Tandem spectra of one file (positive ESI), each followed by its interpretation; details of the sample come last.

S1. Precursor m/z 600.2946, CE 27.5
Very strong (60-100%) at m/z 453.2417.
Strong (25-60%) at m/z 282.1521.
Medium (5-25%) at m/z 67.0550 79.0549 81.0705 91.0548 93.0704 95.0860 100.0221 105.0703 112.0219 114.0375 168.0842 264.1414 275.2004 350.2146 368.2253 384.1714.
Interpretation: Small ions: 105.0703 C8H9+, 95.0860 C7H11+, 93.0704 C7H9+, 91.0548 C7H7+, 81.0705 C6H9+, 79.0549 C6H7+. No formula scored well. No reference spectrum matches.

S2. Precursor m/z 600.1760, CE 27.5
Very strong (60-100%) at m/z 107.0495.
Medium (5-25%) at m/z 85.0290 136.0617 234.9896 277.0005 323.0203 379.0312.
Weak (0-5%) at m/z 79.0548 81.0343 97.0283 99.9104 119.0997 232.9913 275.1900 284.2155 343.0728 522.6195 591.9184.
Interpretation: Small ions: 136.0617 C5H6N5+, 107.0495 C7H7O+, 85.0290 C4H5O2+. No formula scored well. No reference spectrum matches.

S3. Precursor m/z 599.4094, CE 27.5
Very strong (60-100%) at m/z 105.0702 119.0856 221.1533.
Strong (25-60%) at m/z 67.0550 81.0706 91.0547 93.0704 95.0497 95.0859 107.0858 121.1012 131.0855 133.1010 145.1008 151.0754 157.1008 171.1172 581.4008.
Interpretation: Mass differences fit H2O to 581.4008. Small ions: 171.1172 C13H15+, 131.0855 C10H11+, 121.1012 C9H13+, 119.0856 C9H11+, 107.0858 C8H11+, 105.0702 C8H9+, 95.0859 C7H11+, 95.0497 C6H7O+, 93.0704 C7H9+, 91.0547 C7H7+, 81.0706 C6H9+. Often a marker: 91.0547 (benzyl or tropylium); isomers are possible. No formula scored well. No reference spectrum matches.

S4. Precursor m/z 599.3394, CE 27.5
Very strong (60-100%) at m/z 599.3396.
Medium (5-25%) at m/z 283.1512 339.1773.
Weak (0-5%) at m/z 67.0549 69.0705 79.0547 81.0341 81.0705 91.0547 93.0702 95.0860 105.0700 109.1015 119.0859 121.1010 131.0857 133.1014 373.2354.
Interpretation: Best ion formula, uncertain: C29H52NaO11+.
Peak formulas, by exact mass: 599.3396 precursor; 373.2354 C21H34NaO4+; 133.1014 C10H13+; 131.0857 C10H11+; 121.1010 C9H13+; 119.0859 C9H11+; 109.1015 C8H13+; 105.0700 C8H9+; 95.0860 C7H11+; 93.0702 C7H9+; 91.0547 C7H7+; 81.0705 C6H9+; 81.0341 C5H5O+; 79.0547 C6H7+; 69.0705 C5H9+; 67.0549 C5H7+

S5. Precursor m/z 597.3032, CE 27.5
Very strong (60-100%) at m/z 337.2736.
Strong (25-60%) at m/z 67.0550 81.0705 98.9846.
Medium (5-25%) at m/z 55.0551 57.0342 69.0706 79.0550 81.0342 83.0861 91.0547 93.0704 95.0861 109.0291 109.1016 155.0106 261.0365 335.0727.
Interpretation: Tentatively the lipid LPI 18:2 (C27H49O12P, [M+H]+).
Peak formulas, by exact mass: 337.2736 C21H37O3+; 155.0106 C3H8O5P+; 109.1016 C8H13+; 109.0291 C6H5O2+; 98.9846 H4O4P+; 95.0861 C7H11+; 93.0704 C7H9+; 91.0547 C7H7+; 83.0861 C6H11+; 81.0705 C6H9+; 81.0342 C5H5O+; 79.0550 C6H7+; 69.0706 C5H9+; 67.0550 C5H7+; 57.0342 C3H5O+; 55.0551 C4H7+

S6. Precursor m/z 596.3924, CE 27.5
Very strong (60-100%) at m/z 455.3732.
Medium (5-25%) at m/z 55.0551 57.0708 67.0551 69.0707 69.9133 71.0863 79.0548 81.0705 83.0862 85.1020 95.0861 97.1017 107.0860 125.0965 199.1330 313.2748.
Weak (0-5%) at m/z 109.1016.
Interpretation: Small ions: 125.0965 C8H13O+, 107.0860 C8H11+, 97.1017 C7H13+, 95.0861 C7H11+, 83.0862 C6H11+, 81.0705 C6H9+, 79.0548 C6H7+. Ranked ion formulas (unconfirmed): C29H59NO9P+ 0.39. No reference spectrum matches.

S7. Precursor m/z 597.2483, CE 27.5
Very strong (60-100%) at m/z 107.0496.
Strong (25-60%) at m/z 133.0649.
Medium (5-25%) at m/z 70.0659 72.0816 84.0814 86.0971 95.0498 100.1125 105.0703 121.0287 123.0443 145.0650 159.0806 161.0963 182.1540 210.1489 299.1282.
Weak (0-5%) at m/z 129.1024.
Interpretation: Small ions: 123.0443 C7H7O2+, 107.0496 C7H7O+, 105.0703 C8H9+, 100.1125 C6H14N+, 95.0498 C6H7O+, 86.0971 C5H12N+, 84.0814 C5H10N+. No formula scored well. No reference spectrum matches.

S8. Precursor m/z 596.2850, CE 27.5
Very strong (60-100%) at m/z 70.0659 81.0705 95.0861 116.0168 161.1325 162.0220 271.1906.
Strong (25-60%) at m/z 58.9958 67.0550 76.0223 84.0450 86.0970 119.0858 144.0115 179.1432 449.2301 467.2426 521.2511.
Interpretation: Mass differences fit C5H7NO3 to 467.2426. Small ions: 161.1325 C12H17+, 119.0858 C9H11+, 95.0861 C7H11+, 86.0970 C5H12N+, 84.0450 C4H6NO+, 81.0705 C6H9+. Often a marker: 84.0450 (glutamate or glutamine fragment); isomers are possible. Ranked ion formulas (unconfirmed): C28H47NNaO9S+ 0.09. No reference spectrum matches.

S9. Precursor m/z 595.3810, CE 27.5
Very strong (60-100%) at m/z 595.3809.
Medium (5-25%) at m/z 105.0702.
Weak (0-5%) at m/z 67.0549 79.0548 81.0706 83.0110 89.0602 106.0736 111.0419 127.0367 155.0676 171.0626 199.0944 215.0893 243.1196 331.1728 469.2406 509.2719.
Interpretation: Small ions: 105.0702 C8H9+, 89.0602 C4H9O2+, 81.0706 C6H9+, 79.0548 C6H7+. Often a marker: 89.0602 (polyethylene glycol unit); isomers are possible. No formula scored well. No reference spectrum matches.

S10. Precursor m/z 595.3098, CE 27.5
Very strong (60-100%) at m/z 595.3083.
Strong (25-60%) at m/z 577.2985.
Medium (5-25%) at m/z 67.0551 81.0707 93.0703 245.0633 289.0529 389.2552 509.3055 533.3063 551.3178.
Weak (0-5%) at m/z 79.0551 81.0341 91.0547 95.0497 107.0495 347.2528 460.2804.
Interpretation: Small ions: 107.0495 C7H7O+, 95.0497 C6H7O+, 93.0703 C7H9+, 91.0547 C7H7+, 81.0341 C5H5O+. No formula scored well. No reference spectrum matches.

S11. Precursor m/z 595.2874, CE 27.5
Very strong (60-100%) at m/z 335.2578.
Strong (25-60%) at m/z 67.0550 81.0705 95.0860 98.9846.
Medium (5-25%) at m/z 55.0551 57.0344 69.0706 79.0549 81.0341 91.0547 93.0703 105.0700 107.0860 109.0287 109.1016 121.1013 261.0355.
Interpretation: Composition C27H48O12P+; not identified further. Class: Glycerophospholipids.
Peak formulas, by exact mass: 121.1013 C9H13+; 109.1016 C8H13+; 109.0287 C6H5O2+; 107.0860 C8H11+; 105.0700 C8H9+; 98.9846 H4O4P+; 95.0860 C7H11+; 93.0703 C7H9+; 91.0547 C7H7+; 81.0705 C6H9+; 81.0341 C5H5O+; 79.0549 C6H7+; 69.0706 C5H9+; 67.0550 C5H7+; 57.0344 C3H5O+; 55.0551 C4H7+

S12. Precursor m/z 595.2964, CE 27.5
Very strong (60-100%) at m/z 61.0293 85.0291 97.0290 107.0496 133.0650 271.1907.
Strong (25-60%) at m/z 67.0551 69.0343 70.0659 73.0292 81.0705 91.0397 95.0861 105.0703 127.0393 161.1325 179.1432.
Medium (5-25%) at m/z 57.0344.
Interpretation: Mass differences fit C12H20O10 to 271.1907. Small ions: 161.1325 C12H17+, 127.0393 C6H7O3+, 107.0496 C7H7O+, 105.0703 C8H9+, 97.0290 C5H5O2+, 95.0861 C7H11+, 91.0397 C3H7O3+, 85.0291 C4H5O2+, 81.0705 C6H9+. No formula scored well. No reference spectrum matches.

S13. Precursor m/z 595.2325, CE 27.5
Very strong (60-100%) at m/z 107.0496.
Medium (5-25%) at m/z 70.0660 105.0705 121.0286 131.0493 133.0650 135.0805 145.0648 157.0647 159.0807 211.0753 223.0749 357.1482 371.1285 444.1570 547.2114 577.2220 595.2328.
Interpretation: Best ion formula, uncertain: C36H35O8+.
Peak formulas, by exact mass: 595.2328 precursor; 577.2220 C36H33O7+ (loss of H2O); 547.2114 C35H31O6+ (loss of CH4O2); 444.1570 C27H24O6+•; 371.1285 C24H19O4+; 211.0753 C14H11O2+; 159.0807 C11H11O+; 157.0647 C11H9O+; 145.0648 C10H9O+; 135.0805 C9H11O+; 133.0650 C9H9O+; 131.0493 C9H7O+; 121.0286 C7H5O2+; 107.0496 C7H7O+; 105.0705 C8H9+

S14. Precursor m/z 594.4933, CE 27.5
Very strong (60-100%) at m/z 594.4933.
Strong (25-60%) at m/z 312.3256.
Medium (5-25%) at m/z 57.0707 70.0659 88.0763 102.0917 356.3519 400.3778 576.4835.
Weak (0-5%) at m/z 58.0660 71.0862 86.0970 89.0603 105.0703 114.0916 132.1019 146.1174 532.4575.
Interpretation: Mass differences fit H2O to 576.4835. Small ions: 146.1174 C7H16NO2+, 132.1019 C6H14NO2+, 114.0916 C6H12NO+, 105.0703 C8H9+, 102.0917 C5H12NO+, 89.0603 C4H9O2+, 88.0763 C4H10NO+, 86.0970 C5H12N+, 71.0862 C5H11+. No formula scored well. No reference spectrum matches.

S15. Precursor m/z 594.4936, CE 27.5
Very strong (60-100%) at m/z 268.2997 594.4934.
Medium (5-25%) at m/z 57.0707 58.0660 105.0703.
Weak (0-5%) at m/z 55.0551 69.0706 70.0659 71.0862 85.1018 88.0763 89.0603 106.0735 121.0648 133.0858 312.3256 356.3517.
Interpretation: Small ions: 105.0703 C8H9+, 89.0603 C4H9O2+, 71.0862 C5H11+. No formula scored well. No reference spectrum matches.

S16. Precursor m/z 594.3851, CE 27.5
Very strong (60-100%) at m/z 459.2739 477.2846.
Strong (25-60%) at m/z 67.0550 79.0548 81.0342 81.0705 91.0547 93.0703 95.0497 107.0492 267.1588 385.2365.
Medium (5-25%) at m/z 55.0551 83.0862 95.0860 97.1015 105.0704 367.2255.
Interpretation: Small ions: 107.0492 C7H7O+, 105.0704 C8H9+, 97.1015 C7H13+, 95.0860 C7H11+, 95.0497 C6H7O+, 93.0703 C7H9+, 91.0547 C7H7+, 83.0862 C6H11+, 81.0705 C6H9+, 81.0342 C5H5O+, 79.0548 C6H7+. Often a marker: 91.0547 (benzyl or tropylium); isomers are possible. No formula scored well. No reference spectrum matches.

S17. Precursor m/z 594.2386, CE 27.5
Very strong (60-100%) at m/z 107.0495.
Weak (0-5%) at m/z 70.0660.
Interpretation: Best ion formula, uncertain: C25H40NO15+.
Peak formulas, by exact mass: 107.0495 C7H7O+

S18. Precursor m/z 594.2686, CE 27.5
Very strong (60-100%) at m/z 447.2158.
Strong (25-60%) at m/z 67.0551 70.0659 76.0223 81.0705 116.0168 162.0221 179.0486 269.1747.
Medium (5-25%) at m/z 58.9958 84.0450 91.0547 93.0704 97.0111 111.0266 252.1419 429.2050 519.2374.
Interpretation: Best ion formula, uncertain: C25H44N3O11S+.
Peak formulas, by exact mass: 519.2374 C23H39N2O9S+ (loss of C2H5NO2); 447.2158 C20H35N2O7S+; 269.1747 C15H25O4+; 252.1419 C14H22NOS+; 179.0486 C5H11N2O3S+; 162.0221 C5H8NO3S+; 116.0168 C4H6NOS+; 111.0266 C6H7S+; 97.0111 C5H5S+; 93.0704 C7H9+; 91.0547 C7H7+; 84.0450 C4H6NO+; 81.0705 C6H9+; 76.0223 C2H6NS+; 70.0659 C4H8N+; 67.0551 C5H7+; 58.9958 C2H3S+

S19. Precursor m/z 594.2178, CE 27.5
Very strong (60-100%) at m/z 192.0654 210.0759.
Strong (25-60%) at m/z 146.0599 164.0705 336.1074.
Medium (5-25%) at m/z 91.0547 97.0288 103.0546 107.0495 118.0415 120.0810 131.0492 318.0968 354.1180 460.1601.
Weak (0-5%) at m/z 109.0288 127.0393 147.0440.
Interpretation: C28H36NO13+; most likely C28H35NO13 as [M+H]+. No structure assigned.
Peak formulas, by exact mass: 460.1601 C23H26NO9+; 210.0759 C10H12NO4+; 192.0654 C10H10NO3+; 164.0705 C9H10NO2+; 147.0440 C9H7O2+; 146.0599 C9H8NO+; 131.0492 C9H7O+; 127.0393 C6H7O3+; 120.0810 C8H10N+; 109.0288 C6H5O2+; 107.0495 C7H7O+; 103.0546 C8H7+; 97.0288 C5H5O2+; 91.0547 C7H7+

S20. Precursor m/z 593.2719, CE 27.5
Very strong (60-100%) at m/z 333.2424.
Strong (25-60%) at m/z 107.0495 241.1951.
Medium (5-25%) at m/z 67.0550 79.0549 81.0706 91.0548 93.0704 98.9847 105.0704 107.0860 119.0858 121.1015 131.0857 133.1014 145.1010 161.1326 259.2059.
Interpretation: Likely the lipid LPI 18:4 (C27H45O12P, [M+H]+).
Peak formulas, by exact mass: 333.2424 C21H33O3+; 259.2059 C18H27O+; 241.1951 C18H25+; 161.1326 C12H17+; 145.1010 C11H13+; 133.1014 C10H13+; 131.0857 C10H11+; 121.1015 C9H13+; 119.0858 C9H11+; 107.0860 C8H11+; 107.0495 C7H7O+; 105.0704 C8H9+; 98.9847 H4O4P+; 93.0704 C7H9+; 91.0548 C7H7+; 81.0706 C6H9+; 79.0549 C6H7+; 67.0550 C5H7+

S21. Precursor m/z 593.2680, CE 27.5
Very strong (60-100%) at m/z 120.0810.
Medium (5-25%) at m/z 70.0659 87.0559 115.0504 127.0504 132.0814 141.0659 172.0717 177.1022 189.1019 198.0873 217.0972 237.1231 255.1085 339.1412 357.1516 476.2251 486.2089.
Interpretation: Small ions: 172.0717 C6H10N3O3+, 141.0659 C6H9N2O2+, 132.0814 C9H10N+, 127.0504 C5H7N2O2+, 120.0810 C8H10N+, 115.0504 C4H7N2O2+, 87.0559 C3H7N2O+. Often a marker: 120.0810 (phenylalanine immonium); isomers are possible. No formula scored well. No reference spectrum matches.

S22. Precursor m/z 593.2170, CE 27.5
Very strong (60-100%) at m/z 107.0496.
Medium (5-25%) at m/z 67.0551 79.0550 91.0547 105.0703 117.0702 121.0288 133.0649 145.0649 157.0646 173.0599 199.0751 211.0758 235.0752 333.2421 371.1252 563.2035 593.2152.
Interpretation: Small ions: 117.0702 C9H9+, 107.0496 C7H7O+, 105.0703 C8H9+, 91.0547 C7H7+. No formula scored well. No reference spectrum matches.

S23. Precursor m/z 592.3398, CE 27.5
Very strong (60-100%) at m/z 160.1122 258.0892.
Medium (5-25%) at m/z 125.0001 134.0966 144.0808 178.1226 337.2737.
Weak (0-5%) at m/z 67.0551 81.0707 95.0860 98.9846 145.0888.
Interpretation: Ranked ion formulas (unconfirmed): C32H51NO7P+ 0.87. Top candidate: [M+H]+ of C32H50NO7P. Assuming C32H51NO7P+: assigned ions: 337.2737 C21H37O3+, 258.0892 C11H17NO4P+, 178.1226 C11H16NO+, 160.1122 C11H14N+, 144.0808 C10H10N+, 134.0966 C9H12N+, 125.0001 C2H6O4P+, 98.9846 H4O4P+. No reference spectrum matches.

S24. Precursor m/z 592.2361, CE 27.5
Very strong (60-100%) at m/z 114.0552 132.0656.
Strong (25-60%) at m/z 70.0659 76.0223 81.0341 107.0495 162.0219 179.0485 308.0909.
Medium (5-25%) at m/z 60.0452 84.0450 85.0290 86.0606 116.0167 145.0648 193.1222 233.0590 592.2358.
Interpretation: Small ions: 145.0648 C10H9O+, 132.0656 C5H10NO3+, 114.0552 C5H8NO2+, 107.0495 C7H7O+, 86.0606 C4H8NO+, 85.0290 C4H5O2+, 84.0450 C4H6NO+, 81.0341 C5H5O+. Often a marker: 84.0450 (glutamate or glutamine fragment); isomers are possible. No formula scored well. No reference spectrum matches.

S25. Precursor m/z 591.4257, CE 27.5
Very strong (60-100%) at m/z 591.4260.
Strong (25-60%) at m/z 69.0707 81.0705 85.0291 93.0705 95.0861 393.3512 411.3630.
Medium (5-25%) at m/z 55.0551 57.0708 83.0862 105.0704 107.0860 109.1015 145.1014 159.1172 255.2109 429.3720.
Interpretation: Mass differences fit C6H12O6 to 411.3630. Small ions: 159.1172 C12H15+, 145.1014 C11H13+, 109.1015 C8H13+, 107.0860 C8H11+, 105.0704 C8H9+, 95.0861 C7H11+, 93.0705 C7H9+, 85.0291 C4H5O2+, 83.0862 C6H11+, 81.0705 C6H9+. No formula scored well. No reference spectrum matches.

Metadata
Source given for the study: Cucurbita moschata
MS platform: Q Exactive
Project: Reference metabolome of Cucurbita moschata, several tissues, redundant spectra removed
